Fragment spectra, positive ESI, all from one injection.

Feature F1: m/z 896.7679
287.190 (5), 575.489 (100, C36H65NO4+•), 597.467 (10), 599.467 (16, C38H63O5+), 601.524 (8), 623.462 (19), 625.509 (6), 861.669 (6), 879.701 (73)
ID: Tentative composition C57H102NO6+. Likely class: Glycerolipids. Retention 27.0 min.

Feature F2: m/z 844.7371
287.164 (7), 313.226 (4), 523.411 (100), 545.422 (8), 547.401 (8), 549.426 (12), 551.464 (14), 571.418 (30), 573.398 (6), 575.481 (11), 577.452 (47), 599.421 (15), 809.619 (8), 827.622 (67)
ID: Tentative composition C53H98NO6+. Much of the strong signal is not assigned to this ion. Retention 27.0 min.

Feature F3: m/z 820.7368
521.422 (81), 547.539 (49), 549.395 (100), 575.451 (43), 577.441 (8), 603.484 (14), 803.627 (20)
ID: Tentative composition C51H98NO6+. Much of the strong signal is not assigned to this ion. Retention 27.0 min.

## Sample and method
Acquired on: LTQ Velos ETD
Run type: pooled QC
Method: LC-MS/MS lipidomics positive mode
Study: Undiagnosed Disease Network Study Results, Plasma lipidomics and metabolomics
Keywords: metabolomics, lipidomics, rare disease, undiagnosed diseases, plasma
